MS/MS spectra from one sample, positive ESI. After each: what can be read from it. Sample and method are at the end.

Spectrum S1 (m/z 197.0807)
Tall at m/z 151.039 [C8H7O3+ loss of C2H6O].
Medium at m/z 73.029 [C3H5O2+]	125.060 [C7H9O2+ loss of C3H4O2]	179.070 [C10H11O3+ loss of H2O]	197.081 [precursor].
Short at m/z 55.018	149.060	151.075 [C9H11O2+ loss of CH2O2].
Assignment: [M+H]+ of C10H12O4; best candidate, uncertain: beta-Hydroxypropiovanillone, COc1cc(C(=O)CCO)ccc1O. Class: Organooxygen compounds. Estimated probability 0.58. Elutes at 112 s.
Structure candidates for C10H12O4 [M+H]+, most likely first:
- beta-Hydroxypropiovanillone, COc1cc(C(=O)CCO)ccc1O, p=58%
- 3-hydroxy-1-(3-hydroxy-4-methoxyphenyl)propan-1-one, COc1ccc(C(=O)CCO)cc1O, p=3%
- none of these, p=39%

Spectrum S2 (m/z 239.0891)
Tall at m/z 239.089 [precursor].
Medium at m/z 89.060 [C4H9O2+]	221.115.
Short at m/z 95.049 [C6H7O+]	95.086 [C7H11+]	99.044 [C5H7O2+]	109.065 [C7H9O+]	133.085 [C6H13O3+]	140.047 [C7H8O3+•]	153.091 [C9H13O2+ loss of CH3NaO3]	161.060 [C10H9O2+ loss of H7NaO3]	161.097	175.076	179.068 [C8H12NaO3+ loss of C2H4O2]	179.107	181.049	221.047	221.081.
Assignment: Ion C10H16NaO5+, likely [M+Na]+ of C10H16O5; structure open. This scan alone may not settle the call. Estimated probability 0.87. Elutes at 112 s.

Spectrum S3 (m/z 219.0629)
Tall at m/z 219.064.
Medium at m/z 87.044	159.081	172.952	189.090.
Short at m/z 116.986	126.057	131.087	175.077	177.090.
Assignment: Ion formula C10H12NaO4+; adduct and structure open. Another ion of the same compound would help confirm this. Elutes at 112 s.

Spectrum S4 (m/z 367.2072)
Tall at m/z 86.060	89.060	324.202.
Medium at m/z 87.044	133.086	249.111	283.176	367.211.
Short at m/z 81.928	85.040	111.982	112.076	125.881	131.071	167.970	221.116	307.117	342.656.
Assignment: Candidate ion formulas, none certain: C15H31N2O8+ 0.31. Neutral losses: HNCO to 324.202. By mass alone: 133.086 C6H13O3+, 131.071 C6H11O3+, 112.076 C6H10NO+, 89.060 C4H9O2+, 87.044 C4H7O2+, 86.060 C4H8NO+, 85.040 C3H5N2O+. Elutes at 114 s.

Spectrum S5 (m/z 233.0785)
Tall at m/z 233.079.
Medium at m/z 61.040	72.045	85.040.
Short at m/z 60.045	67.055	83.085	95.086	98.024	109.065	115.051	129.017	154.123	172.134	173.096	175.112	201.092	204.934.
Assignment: Ion formula probably C11H14NaO4+. The call may need more than this one scan. Elutes at 115 s.

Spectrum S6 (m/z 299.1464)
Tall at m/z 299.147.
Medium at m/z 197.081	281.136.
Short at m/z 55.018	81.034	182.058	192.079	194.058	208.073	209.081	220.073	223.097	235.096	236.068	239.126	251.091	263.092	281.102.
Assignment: Ion formula probably C13H24NaO6+. This scan alone may not settle the call. Elutes at 116 s.

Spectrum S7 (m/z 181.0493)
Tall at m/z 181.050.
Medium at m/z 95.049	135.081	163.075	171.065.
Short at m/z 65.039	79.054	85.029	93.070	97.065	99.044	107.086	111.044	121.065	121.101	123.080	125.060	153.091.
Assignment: Ion formula C9H9O4+; adduct and structure open. Elutes at 116 s.

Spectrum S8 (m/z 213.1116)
Tall at m/z 167.070 [C9H11O3+ loss of C2H6O].
Medium at m/z 107.049 [C7H7O+]	135.080 [C9H11O+ loss of C2H6O3]	163.076 [C10H11O2+ loss of CH6O2]	195.102 [C11H15O3+ loss of H2O]	213.111 [precursor].
Short at m/z 103.054	125.060	131.049	140.047	151.039	153.091	155.071 [C8H11O3+ loss of C3H6O]	163.039	180.078	195.066.
Assignment: [M+H]+ of C11H16O4; best candidate, uncertain: 4-(3-hydroxypropyl)-2,6-dimethoxyphenol, COc1cc(CCCO)cc(OC)c1O. Class: Phenols. Estimated probability 0.67. Elutes at 117 s.
Structure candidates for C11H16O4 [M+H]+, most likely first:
- 4-(3-hydroxypropyl)-2,6-dimethoxyphenol, COc1cc(CCCO)cc(OC)c1O, p=67%
- none of these, p=33%

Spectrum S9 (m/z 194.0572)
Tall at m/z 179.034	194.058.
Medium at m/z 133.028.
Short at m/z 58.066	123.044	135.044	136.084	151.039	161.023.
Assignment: Reads as calcium adduct ion (CaC4H14N2O4+). Estimated probability 0.63. Elutes at 118 s.

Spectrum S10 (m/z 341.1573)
Tall at m/z 341.157 [precursor].
Medium at m/z 103.039 [C4H7O3+].
Short at m/z 56.912	89.060 [C4H9O2+]	167.107 [C10H15O2+]	206.058	209.080	221.080	251.089 [C11H16NaO5+ loss of C4H10O2]	267.120 [C12H20NaO5+ loss of C3H6O2]	281.110	281.138 [C15H21O5+ loss of H5NaO2]	319.906.
Assignment: Ion formula probably C15H26NaO7+. Another ion of the same compound would help confirm this. Estimated probability 0.57. Elutes at 120 s.

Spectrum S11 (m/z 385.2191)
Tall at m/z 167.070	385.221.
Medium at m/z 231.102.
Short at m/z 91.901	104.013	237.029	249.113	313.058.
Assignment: No annotation. Elutes at 121 s.

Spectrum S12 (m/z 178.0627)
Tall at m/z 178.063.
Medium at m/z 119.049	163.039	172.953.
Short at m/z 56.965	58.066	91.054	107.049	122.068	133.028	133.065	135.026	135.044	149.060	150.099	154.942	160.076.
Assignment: Reads as calcium adduct ion (CaC4H14N2O3+). Estimated probability 0.57. Elutes at 123 s.

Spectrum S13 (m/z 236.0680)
Tall at m/z 221.045 [C12H8NNaO2+•]	236.068 [precursor].
Medium at m/z 175.040 [C11H6NNa+•]	203.034.
Short at m/z 154.879	167.070	207.065	213.043.
Assignment: Ion C13H11NNaO2+, likely [M+Na]+ of C13H11NO2; structure open. Another ion of the same compound would help confirm this. Estimated probability 0.78. Elutes at 124 s.

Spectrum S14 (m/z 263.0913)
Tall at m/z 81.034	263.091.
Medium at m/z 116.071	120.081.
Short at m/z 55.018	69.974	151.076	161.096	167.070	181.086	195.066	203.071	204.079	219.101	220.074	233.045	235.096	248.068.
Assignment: Neutral losses: CO to 235.096. By mass alone: 120.081 C8H10N+, 116.071 C5H10NO2+, 81.034 C5H5O+, 55.018 C3H3O+. Elutes at 126 s.

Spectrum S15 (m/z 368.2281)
Tall at m/z 86.060 [C4H8NO+]	368.228 [precursor].
Medium at m/z 87.044 [C4H7O2+]	89.060 [C4H9O2+]	112.076 [C6H10NO+].
Short at m/z 58.066 [C3H8N+]	68.050	86.097	113.060 [C6H9O2+]	130.086 [C6H12NO2+]	131.070 [C6H11O3+]	133.086 [C6H13O3+]	174.113 [C8H16NO3+]	175.096	177.112	218.139 [C10H20NO4+]	262.164.
Assignment: Ion formula probably C16H34NO8+. Estimated probability 0.64. Elutes at 129 s.
Structure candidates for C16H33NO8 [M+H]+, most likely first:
- NCCCC(=O)OCCOCCOCCOCCOCCOCCO, p=23%
- CC(=O)NCCOCCOCCOCCOCCOCCOCCO (in silico), p=5%
- none of these, p=72%

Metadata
Source: Homo sapiens
Acquired on: Q Exactive
This injection: material: saliva swab; clinical group: Staphylococcus aureus device infection; treatment: bacteriophage therapy with antibiotics; method: C18 reverse phase, positive ESI, Q Exactive; time: day 1; extract: methanol-water (4:1)
Title: Bacteriophage
Accession: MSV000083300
